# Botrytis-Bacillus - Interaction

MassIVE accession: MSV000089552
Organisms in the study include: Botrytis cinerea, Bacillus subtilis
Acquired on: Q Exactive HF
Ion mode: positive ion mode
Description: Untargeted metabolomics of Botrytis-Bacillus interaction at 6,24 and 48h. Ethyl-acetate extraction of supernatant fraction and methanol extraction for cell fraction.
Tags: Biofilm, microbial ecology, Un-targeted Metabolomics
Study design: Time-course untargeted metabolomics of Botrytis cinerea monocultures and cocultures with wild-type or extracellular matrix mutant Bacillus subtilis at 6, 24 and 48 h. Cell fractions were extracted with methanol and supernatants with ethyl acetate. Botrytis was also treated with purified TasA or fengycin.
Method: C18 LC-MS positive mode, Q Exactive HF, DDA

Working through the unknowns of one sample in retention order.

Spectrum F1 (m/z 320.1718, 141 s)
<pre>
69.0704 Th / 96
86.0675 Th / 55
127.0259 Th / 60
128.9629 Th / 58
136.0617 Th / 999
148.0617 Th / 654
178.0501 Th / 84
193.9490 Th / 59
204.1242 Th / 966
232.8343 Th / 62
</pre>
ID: Likely formula C15H21N5O3 ([M+H]+, ion C15H22N5O3+).
Peak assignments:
- 69.0704 C5H9+
- 136.0617 C5H6N5+
- 148.0617 C6H6N5+
- 178.0501 C9H8NO3+
- 204.1242 C10H14N5+
Chance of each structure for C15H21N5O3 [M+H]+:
- CC(C)=CCNc1ncnc2c1ncn2C1CC(O)C(CO)O1 0.30
- 5  -Deoxy-deoxyzeatin riboside, CC(C)=CCNc1ncnc2c1ncn2C1OC(C)C(O)C1O 0.04
- something else 0.66

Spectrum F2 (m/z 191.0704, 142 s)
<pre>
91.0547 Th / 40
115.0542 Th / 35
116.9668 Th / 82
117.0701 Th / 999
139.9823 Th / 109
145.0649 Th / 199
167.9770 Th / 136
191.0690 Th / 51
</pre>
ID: Composition C11H11O3+; not identified further. This scan alone may not settle the call.
Peak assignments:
- 117.0701 C9H9+ loss of C2H2O3
- 145.0649 C10H9O+ loss of CH2O2
- 191.0690 C11H11O3+ (precursor)
Chance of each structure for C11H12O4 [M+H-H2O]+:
- Benzylsuccinic acid, O=C(O)CC(Cc1ccccc1)C(=O)O 0.30
- something else 0.70

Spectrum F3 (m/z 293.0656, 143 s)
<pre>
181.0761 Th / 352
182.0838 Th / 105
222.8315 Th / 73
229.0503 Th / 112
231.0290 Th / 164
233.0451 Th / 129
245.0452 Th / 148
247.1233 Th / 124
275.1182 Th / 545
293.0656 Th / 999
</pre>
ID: Composition C14H13O7+; not identified further. This scan alone may not settle the call.

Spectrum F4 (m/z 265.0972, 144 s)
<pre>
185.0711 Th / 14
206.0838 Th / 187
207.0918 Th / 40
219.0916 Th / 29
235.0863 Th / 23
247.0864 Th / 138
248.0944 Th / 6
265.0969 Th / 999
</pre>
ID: Likely Perlolyrine, OCc1ccc(-c2nccc3c2[nH]c2ccccc23)o1 (C16H12N2O2, [M+H]+).
Peak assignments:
- 185.0711 C11H9N2O+ loss of C5H4O
- 206.0838 C14H10N2+•
- 207.0918 C14H11N2+ loss of C2H2O2
- 219.0916 C15H11N2+ loss of CH2O2
- 235.0863 C15H11N2O+ loss of CH2O
- 247.0864 C16H11N2O+ loss of H2O
- 265.0969 C16H13N2O2+ (precursor)
Chance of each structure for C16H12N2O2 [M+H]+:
- Perlolyrine, OCc1ccc(-c2nccc3c2[nH]c2ccccc23)o1 0.74
- something else 0.26

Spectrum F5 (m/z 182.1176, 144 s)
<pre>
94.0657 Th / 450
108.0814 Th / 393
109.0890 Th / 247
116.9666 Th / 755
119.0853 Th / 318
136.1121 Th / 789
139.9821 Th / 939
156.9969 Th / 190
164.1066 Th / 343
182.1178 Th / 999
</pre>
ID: Composition C10H16NO2+; not identified further.
Peak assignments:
- 94.0657 C6H8N+ loss of C4H8O2
- 108.0814 C7H10N+ loss of C3H6O2
- 119.0853 C9H11+ loss of CH5NO2
- 136.1121 C9H14N+ loss of CH2O2
- 164.1066 C10H14NO+ loss of H2O
- 182.1178 C10H16NO2+ (precursor)

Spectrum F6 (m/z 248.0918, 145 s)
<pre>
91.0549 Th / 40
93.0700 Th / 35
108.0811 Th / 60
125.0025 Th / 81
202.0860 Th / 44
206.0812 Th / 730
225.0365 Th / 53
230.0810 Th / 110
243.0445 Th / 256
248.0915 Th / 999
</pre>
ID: Ion formula probably C13H14NO4+.
Peak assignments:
- 91.0549 C7H7+
- 93.0700 C7H9+
- 108.0811 C7H10N+
- 202.0860 C12H12NO2+ loss of CH2O2
- 206.0812 C11H12NO3+ loss of C2H2O
- 230.0810 C13H12NO3+ loss of H2O
- 248.0915 C13H14NO4+ (precursor)

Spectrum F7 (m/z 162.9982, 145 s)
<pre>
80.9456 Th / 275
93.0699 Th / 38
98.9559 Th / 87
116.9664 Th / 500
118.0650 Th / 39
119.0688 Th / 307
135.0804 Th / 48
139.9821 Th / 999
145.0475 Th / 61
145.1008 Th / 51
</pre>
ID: Reads as inorganic or metal-containing ion.

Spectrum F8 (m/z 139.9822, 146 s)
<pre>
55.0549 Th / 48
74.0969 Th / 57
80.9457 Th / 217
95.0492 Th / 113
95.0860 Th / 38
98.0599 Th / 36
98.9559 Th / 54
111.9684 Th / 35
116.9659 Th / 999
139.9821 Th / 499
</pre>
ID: Reads as inorganic or metal-containing ion.

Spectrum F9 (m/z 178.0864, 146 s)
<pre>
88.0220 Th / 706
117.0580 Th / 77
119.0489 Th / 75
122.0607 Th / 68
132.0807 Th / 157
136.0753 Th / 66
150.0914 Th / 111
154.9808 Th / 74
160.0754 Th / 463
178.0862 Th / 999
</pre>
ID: Composition C10H12NO2+; not identified further.
Peak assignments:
- 117.0580 C8H7N+•
- 119.0489 C8H7O+ loss of C2H5NO
- 122.0607 C7H8NO+ loss of C3H4O
- 132.0807 C9H10N+ loss of CH2O2
- 136.0753 C8H10NO+ loss of C2H2O
- 150.0914 C9H12NO+ loss of CO
- 160.0754 C10H10NO+ loss of H2O
- 178.0862 C10H12NO2+ (precursor)

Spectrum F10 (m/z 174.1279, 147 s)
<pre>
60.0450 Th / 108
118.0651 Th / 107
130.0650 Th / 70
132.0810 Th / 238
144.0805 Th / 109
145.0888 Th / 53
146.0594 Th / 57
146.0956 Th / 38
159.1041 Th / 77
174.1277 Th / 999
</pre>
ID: Likely 2,2,4-Trimethyl-1,2-dihydroquinoline, CC1=CC(C)(C)Nc2ccccc21 (C12H15N, [M+H]+). Likely class: Quinolines and derivatives.
Peak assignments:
- 118.0651 C8H8N+ loss of C4H8
- 130.0650 C9H8N+ loss of C3H8
- 132.0810 C9H10N+ loss of C3H6
- 144.0805 C10H10N+ loss of C2H6
- 145.0888 C10H11N+•
- 159.1041 C11H13N+•
- 174.1277 C12H16N+ (precursor)
Chance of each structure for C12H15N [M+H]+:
- 2,2,4-Trimethyl-1,2-dihydroquinoline, CC1=CC(C)(C)Nc2ccccc21 0.81
- something else 0.19

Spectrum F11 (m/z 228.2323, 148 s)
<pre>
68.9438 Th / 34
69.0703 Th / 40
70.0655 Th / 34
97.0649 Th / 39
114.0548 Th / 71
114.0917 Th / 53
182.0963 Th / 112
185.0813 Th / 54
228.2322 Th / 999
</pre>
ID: Composition C14H30NO+; not identified further. This scan alone may not settle the call.

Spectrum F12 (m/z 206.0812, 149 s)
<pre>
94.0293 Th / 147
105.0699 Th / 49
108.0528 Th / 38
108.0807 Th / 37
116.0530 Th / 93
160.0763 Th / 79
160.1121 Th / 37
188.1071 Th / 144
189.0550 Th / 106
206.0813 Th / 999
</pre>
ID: Ion formula probably C11H12NO3+.
Peak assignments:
- 94.0293 C5H4NO+
- 105.0699 C8H9+
- 108.0807 C7H10N+ loss of C4H2O3
- 160.0763 C10H10NO+ loss of CH2O2
- 189.0550 C11H9O3+ loss of NH3
- 206.0813 C11H12NO3+ (precursor)

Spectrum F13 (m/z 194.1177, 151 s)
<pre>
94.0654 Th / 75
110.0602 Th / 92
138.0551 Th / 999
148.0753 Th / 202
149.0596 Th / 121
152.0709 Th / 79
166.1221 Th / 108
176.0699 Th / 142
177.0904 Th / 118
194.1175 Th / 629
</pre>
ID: Likely formula C11H15NO2 ([M+H]+, ion C11H16NO2+).
Peak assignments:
- 94.0654 C6H8N+
- 110.0602 C6H8NO+ loss of C5H8O
- 138.0551 C7H8NO2+ loss of C4H8
- 148.0753 C9H10NO+ loss of C2H6O
- 149.0596 C9H9O2+ loss of C2H7N
- 152.0709 C8H10NO2+ loss of C3H6
- 166.1221 C10H16NO+ loss of CO
- 177.0904 C11H13O2+ loss of NH3
- 194.1175 C11H16NO2+ (precursor)
Chance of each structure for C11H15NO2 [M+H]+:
- Butyl 4-aminobenzoate, CCCCOC(=O)c1ccc(N)cc1 0.06
- Tert-butyl 3-aminobenzoate, CC(C)(C)OC(=O)c1cccc(N)c1 0.04
- something else 0.90

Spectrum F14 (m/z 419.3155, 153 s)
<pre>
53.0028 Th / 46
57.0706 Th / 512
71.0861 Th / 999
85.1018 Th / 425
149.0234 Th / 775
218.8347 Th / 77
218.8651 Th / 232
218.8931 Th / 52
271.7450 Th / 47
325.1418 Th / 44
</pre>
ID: Likely formula C26H42O4 ([M+H]+, ion C26H43O4+). Likely class: Benzene and substituted derivatives.
Peak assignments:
- 53.0028 C3HO+
- 57.0706 C4H9+
- 71.0861 C5H11+
- 85.1018 C6H13+
- 149.0234 C8H5O3+
Chance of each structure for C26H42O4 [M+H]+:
- Diisononyl phthalate, CC(C)CCCCCCOC(=O)c1ccccc1C(=O)OCCCCCCC(C)C 0.30
- Bis(3,5,5-trimethylhexyl) phthalate, CC(CCOC(=O)c1ccccc1C(=O)OCCC(C)CC(C)(C)C)CC(C)(C)C 0.05
- bis(2,4-dimethylheptyl) benzene-1,2-dicarboxylate, CCCC(C)CC(C)COC(=O)c1ccccc1C(=O)OCC(C)CC(C)CCC 0.03
- something else 0.62

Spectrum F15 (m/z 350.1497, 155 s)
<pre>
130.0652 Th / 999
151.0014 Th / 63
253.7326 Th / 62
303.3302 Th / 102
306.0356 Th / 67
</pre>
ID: Likely formula C20H19N3O3 ([M+H]+, ion C20H20N3O3+).
Peak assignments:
- 130.0652 C9H8N+

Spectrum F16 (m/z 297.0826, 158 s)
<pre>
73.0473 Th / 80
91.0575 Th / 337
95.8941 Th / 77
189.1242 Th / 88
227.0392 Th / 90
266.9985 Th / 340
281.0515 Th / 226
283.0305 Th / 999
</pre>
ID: Reads as iron adduct ion (FeC10H25O4S+).

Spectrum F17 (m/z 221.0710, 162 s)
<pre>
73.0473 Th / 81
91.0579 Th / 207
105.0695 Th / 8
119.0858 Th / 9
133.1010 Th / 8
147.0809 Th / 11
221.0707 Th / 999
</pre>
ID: Ion formula probably C14H9N2O+.

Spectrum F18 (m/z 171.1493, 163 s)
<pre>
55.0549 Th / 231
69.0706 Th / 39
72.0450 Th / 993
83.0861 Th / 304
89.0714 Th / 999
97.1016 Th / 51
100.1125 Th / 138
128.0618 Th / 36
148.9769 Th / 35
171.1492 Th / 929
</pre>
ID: Likely formula C9H18N2O ([M+H]+, ion C9H19N2O+).
Peak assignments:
- 55.0549 C4H7+
- 72.0450 C3H6NO+ loss of C6H13N
- 83.0861 C6H11+ loss of C3H8N2O
- 89.0714 C3H9N2O+ loss of C6H10
- 97.1016 C7H13+ loss of C2H6N2O
- 100.1125 C6H14N+ loss of C3H5NO
- 171.1492 C9H19N2O+ (precursor)
Chance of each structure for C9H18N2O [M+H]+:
- 3-Cyclohexyl-1,1-dimethylurea, CN(C)C(=O)NC1CCCCC1 0.27
- something else 0.73

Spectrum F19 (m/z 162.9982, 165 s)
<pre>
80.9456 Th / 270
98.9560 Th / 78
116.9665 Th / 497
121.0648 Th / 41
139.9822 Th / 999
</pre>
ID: Reads as inorganic or metal-containing ion.

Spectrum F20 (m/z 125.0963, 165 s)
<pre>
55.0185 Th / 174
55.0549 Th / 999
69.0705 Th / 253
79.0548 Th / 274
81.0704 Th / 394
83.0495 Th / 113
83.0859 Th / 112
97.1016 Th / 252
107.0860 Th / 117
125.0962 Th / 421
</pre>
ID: Likely formula C8H12O ([M+H]+, ion C8H13O+).
Peak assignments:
- 55.0185 C3H3O+ loss of C5H10
- 55.0549 C4H7+ loss of C4H6O
- 69.0705 C5H9+ loss of C3H4O
- 79.0548 C6H7+ loss of C2H6O
- 81.0704 C6H9+ loss of C2H4O
- 83.0495 C5H7O+ loss of C3H6
- 83.0859 C6H11+ loss of C2H2O
- 97.1016 C7H13+ loss of CO
- 107.0860 C8H11+ loss of H2O
- 125.0962 C8H13O+ (precursor)

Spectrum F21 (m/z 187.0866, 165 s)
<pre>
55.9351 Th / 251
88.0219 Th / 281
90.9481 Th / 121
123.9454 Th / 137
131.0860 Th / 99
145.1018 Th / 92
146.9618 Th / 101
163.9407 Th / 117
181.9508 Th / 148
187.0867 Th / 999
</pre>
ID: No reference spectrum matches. Formula: undetermined. Small ions: 131.0860 C10H11+.

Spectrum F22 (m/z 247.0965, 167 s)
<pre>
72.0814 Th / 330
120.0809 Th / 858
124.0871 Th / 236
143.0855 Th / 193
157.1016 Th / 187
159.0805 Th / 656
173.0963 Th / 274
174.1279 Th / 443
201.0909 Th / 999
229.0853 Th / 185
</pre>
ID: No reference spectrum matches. Formula: undetermined. Losses from the precursor: H2O to 229.0853, CH2O2 to 201.0909, C2H2O3 to 173.0963. Small ions: 157.1016 C12H13+, 143.0855 C11H11+, 124.0871 C6H10N3+, 72.0814 C4H10N+.

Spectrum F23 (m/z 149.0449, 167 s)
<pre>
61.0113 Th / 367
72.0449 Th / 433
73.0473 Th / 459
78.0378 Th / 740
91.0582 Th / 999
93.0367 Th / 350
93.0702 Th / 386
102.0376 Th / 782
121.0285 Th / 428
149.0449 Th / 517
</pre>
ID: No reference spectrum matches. Formula: undetermined. Small ions: 72.0449 C3H6NO+.

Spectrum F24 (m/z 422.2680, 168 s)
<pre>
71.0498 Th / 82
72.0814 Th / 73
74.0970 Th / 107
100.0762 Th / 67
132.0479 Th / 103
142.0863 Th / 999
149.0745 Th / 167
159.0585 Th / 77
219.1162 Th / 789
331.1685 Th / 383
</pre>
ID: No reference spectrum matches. Candidate ion formulas, none certain: C19H40N3O5S+ (score 0.31, explains 87%). Small ions: 142.0863 C7H12NO2+, 100.0762 C5H10NO+, 74.0970 C4H12N+, 72.0814 C4H10N+, 71.0498 C4H7O+.

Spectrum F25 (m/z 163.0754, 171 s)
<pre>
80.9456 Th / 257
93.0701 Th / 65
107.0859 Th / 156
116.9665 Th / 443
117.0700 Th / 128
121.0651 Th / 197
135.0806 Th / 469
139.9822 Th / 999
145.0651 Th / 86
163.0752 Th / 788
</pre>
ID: Composition C10H11O2+; not identified further. This scan alone may not settle the call.

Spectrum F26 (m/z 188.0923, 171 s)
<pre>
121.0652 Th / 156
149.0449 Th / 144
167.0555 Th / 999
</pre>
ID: Reads as siloxane background ion.

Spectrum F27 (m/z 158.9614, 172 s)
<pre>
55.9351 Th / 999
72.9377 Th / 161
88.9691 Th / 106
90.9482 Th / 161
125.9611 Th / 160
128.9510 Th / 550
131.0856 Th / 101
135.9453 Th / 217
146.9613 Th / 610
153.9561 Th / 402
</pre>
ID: Reads as inorganic or metal-containing ion.

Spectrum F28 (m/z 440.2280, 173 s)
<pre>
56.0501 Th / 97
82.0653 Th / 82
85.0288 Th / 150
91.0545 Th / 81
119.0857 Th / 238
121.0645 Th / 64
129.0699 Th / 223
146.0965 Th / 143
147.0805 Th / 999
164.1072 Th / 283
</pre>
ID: Ion formula probably C22H34NO8+.
Peak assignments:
- 56.0501 C3H6N+
- 82.0653 C5H8N+
- 85.0288 C4H5O2+
- 91.0545 C7H7+
- 119.0857 C9H11+
- 121.0645 C8H9O+
- 129.0699 C10H9+
- 146.0965 C10H12N+
- 147.0805 C10H11O+
- 164.1072 C10H14NO+

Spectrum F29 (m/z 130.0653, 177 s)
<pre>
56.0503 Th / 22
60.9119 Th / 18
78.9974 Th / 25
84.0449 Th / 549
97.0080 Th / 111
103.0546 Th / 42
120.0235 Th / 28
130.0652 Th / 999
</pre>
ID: Ion formula probably C9H8N+.

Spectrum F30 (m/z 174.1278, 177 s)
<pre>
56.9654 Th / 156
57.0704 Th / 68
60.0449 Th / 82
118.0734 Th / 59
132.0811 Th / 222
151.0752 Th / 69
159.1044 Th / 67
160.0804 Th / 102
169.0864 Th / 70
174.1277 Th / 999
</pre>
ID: Composition C12H16N+; not identified further.
